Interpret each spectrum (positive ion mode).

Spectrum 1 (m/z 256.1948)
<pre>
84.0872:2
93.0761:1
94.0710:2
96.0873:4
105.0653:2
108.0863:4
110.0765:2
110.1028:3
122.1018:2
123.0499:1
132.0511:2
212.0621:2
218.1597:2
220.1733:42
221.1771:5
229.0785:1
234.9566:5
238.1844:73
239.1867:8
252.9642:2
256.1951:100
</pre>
Losses from the precursor: H2O to 238.1844, 2 H2O to 220.1733. RT = 181 s

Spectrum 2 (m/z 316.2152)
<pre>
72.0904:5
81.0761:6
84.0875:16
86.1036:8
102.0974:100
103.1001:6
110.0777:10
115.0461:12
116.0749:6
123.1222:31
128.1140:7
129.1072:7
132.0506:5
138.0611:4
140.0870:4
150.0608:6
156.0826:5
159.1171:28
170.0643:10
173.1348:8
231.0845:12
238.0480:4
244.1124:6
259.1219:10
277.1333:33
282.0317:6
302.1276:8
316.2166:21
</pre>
Best ion formula, uncertain: C16H30NO5+. A better scan would help confirm this. Much of the strong signal is not assigned to this ion. RT = 182 s

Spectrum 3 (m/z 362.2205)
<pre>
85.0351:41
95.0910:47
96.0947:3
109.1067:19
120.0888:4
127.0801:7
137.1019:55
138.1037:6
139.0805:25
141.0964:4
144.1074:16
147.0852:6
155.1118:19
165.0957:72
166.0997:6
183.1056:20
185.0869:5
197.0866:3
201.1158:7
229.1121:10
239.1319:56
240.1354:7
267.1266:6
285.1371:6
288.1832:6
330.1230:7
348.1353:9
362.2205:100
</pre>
Best ion formula, uncertain: C17H32NO7+. Much of the strong signal is not assigned to this ion. RT = 183 s

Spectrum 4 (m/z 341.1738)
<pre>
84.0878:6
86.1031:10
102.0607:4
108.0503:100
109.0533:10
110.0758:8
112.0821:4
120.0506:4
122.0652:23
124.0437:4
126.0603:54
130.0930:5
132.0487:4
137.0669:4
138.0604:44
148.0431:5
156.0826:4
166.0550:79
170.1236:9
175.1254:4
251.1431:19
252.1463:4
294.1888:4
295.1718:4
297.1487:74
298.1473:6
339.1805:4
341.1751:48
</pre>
Likely metal adduct ion. RT = 183 s

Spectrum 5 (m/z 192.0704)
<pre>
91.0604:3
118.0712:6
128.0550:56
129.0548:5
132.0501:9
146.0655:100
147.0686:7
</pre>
Tentatively N-acetyl-dl-methionine, CSCCC(NC(C)=O)C(=O)O (C7H13NO3S, [M+H]+). Class: Carboxylic acids and derivatives. RT = 186 s.
Peaks: 128.0550 C6H10NS+ loss of CH2O2 + H2O; 129.0548 C6H9O3+ loss of CH5NS; 146.0655 C6H12NOS+ loss of CH2O2
Structure candidates for C7H13NO3S [M+H]+, most likely first: N-acetyl-dl-methionine, CSCCC(NC(C)=O)C(=O)O 0.52; CC(=O)CNC(CCS)C(=O)O 0.05; other 0.43

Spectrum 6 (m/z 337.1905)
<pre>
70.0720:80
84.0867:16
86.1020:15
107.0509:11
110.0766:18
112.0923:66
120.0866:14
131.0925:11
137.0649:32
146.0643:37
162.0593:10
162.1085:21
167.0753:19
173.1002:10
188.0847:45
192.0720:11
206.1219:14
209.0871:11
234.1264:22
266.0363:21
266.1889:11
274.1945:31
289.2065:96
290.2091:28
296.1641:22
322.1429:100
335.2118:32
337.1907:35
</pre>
Composition C16H25N4O4+; not identified further. A better scan would help confirm this. Much of the strong signal is not assigned to this ion. RT = 187 s

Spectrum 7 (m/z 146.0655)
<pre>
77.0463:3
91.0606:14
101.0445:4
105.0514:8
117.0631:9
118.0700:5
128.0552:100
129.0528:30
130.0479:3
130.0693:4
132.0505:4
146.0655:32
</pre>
Best ion formula, uncertain: C6H12NOS+. A better scan would help confirm this. RT = 189 s

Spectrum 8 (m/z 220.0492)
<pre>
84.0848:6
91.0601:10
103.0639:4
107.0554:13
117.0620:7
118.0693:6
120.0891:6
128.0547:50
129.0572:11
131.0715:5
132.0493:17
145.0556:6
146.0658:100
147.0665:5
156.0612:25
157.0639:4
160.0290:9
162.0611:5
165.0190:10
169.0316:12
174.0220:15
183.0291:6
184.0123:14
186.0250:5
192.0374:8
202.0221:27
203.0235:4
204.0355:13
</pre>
Tentative formulas, best first: C8H14NO2S2+ (score 0.16, explains 48%). RT = 191 s

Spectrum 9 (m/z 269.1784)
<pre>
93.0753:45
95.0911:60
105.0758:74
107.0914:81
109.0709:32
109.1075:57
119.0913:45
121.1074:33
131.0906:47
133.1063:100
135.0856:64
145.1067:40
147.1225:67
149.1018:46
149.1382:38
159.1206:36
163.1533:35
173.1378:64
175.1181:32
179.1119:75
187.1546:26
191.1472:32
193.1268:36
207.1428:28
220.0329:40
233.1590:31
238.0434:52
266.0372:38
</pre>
Best ion formula, uncertain: C15H25O4+. A better scan would help confirm this. Much of the strong signal is not assigned to this ion. RT = 192 s

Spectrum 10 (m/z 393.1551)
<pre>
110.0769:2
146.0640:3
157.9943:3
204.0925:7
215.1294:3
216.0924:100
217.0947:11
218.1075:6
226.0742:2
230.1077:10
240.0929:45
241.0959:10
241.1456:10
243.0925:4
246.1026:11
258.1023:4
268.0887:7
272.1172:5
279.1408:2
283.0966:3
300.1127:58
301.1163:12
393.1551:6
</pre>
Tentatively COC(=O)NC(C(=O)OC)C(O)Cc1c(C)nc2n(C)c3nc[nH]c3c(=O)n12 (C16H20N6O6, [M+H]+). Class: Carboxylic acids and derivatives. RT = 193 s.
Peaks: 272.1172 C13H14N5O2+ loss of C3H7NO4; 300.1127 C14H14N5O3+ loss of C2H7NO3; 393.1551 C16H21N6O6+ (precursor)
Structure candidates for C16H20N6O6 [M+H]+, most likely first: COC(=O)NC(C(=O)OC)C(O)Cc1c(C)nc2n(C)c3nc[nH]c3c(=O)n12 0.65; COC(=O)NC(CC(O)c1c(C)nc2n(C)c3nc[nH]c3c(=O)n12)C(=O)OC (in silico) 0.03; other 0.32

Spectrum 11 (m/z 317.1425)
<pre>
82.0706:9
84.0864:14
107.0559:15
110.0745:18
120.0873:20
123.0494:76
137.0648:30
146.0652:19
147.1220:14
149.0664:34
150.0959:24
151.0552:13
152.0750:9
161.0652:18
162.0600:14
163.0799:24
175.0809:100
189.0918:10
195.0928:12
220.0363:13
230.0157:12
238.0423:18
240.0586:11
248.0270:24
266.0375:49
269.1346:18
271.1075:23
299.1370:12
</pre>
Best ion formula, uncertain: C18H21O5+. A better scan would help confirm this. Much of the strong signal is not assigned to this ion. RT = 194 s

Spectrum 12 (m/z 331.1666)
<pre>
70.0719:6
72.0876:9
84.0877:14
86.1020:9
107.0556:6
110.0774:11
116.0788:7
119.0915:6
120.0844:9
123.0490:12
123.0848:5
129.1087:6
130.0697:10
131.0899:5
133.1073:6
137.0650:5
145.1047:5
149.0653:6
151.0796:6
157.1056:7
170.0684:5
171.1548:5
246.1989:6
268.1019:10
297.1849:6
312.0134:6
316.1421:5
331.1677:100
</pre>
Best ion formula, uncertain: C16H24N2NaO4+. This ion alone may not settle the call. RT = 198 s

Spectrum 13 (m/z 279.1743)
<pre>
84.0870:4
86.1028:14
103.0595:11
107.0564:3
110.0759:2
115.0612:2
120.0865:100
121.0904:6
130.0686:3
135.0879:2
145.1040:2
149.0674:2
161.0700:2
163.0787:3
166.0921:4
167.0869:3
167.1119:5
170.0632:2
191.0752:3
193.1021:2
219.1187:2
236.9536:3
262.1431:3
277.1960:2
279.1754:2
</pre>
Composition C15H23N2O3+; not identified further. Much of the strong signal is not assigned to this ion. RT = 198 s

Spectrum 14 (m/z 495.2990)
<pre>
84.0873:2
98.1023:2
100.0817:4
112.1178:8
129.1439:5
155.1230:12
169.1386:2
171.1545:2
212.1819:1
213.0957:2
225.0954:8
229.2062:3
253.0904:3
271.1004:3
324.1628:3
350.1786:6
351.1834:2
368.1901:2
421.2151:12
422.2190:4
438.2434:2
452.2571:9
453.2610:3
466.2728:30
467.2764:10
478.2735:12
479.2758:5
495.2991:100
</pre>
Ion C28H39N4O4+, likely [M+H]+ of C28H38N4O4; structure open. Class: Macrolactams. RT = 199 s.
Peaks: 324.1628 C20H22NO3+ loss of C8H17N3O; 350.1786 C22H24NO3+ loss of C6H15N3O; 421.2151 C25H29N2O4+ loss of C3H10N2; 438.2434 C25H32N3O4+ loss of C3H7N; 452.2571 C26H34N3O4+ loss of C2H5N; 466.2728 C27H36N3O4+ loss of CH3N; 478.2735 C28H36N3O4+ loss of NH3; 495.2991 C28H39N4O4+ (precursor)
Structure candidates for C28H38N4O4 [M+H]+, most likely first: O=C1CC2NCCCNCCCCN(CCCN1)C(=O)CCc1ccc(O)c(c1)Oc1ccc2cc1 (in silico) 0.17; other 0.83

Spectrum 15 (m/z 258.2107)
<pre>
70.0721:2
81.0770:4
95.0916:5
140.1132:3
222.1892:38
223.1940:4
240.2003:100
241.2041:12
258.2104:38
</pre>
Best ion formula, uncertain: C14H28NO3+. A better scan would help confirm this. RT = 204 s

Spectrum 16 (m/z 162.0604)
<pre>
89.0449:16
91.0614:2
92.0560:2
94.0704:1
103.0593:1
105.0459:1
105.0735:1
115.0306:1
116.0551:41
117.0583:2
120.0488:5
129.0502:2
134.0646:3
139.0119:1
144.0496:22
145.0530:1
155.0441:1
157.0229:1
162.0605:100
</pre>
Best ion formula, uncertain: C6H12NO2S+. A better scan would help confirm this. RT = 206 s

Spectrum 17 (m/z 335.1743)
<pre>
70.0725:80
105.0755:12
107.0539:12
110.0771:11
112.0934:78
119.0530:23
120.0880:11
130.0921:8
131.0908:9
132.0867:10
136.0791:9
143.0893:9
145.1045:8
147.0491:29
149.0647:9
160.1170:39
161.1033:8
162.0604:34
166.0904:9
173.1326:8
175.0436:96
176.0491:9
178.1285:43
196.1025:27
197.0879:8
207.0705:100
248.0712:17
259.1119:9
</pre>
Best ion formula, uncertain: C16H23N4O4+. A better scan would help confirm this. Much of the strong signal is not assigned to this ion. RT = 209 s

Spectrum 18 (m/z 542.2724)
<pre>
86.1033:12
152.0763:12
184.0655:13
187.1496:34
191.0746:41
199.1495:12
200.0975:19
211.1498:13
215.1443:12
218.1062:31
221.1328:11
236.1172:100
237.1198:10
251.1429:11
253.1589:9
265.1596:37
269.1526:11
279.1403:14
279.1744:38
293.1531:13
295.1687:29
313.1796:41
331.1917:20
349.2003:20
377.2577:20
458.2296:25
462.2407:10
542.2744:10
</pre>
Ion C25H40N3O10+, likely [M+H]+ of C25H39N3O10; structure open. RT = 210 s.
Peaks: 187.1496 C14H19+; 199.1495 C15H19+; 211.1498 C16H19+; 215.1443 C15H19O+; 221.1328 C17H17+; 265.1596 C19H21O+; 269.1526 C13H21N2O4+; 279.1403 C19H19O2+; 331.1917 C20H27O4+; 377.2577 C19H37O7+ loss of C6H3N3O3; 458.2296 C24H32N3O6+ loss of CH8O4; 542.2744 C25H40N3O10+ (precursor)
Structure candidates for C25H39N3O10 [M+H]+, most likely first: CC(C)CC(NC(=O)C(NCC(=O)C(O)C(O)C(O)CO)C(C)O)C(=O)NC(Cc1ccccc1)C(=O)O (in silico) 0.11; CCC(C)C(NC(=O)C(NCC(=O)C(O)C(O)C(O)CO)C(C)O)C(=O)NC(Cc1ccccc1)C(=O)O (in silico) 0.07; other 0.82

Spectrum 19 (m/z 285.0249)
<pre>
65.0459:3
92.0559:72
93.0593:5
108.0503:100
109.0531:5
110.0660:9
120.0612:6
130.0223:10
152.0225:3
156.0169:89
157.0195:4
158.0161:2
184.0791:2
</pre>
Best ion formula, uncertain: C10H10ClN4O2S+. A better scan would help confirm this. Much of the strong signal is not assigned to this ion. RT = 210 s

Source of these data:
Source: Mus musculus
Instrument: impact
Material: feces
Extract: 50% methanol
Latitude and longitude as deposited: 32.84 N, 117.26 W
Method: LC-MS C18 positive ESI, maXis Impact
Infection phase: post
Treatment: Trypanosoma cruzi infection (CL+Luc)
Health: Chagas disease (infected)
Time: day 21 post-infection
Tags: Chagas, fecal, Trypanosoma cruzi
Accession: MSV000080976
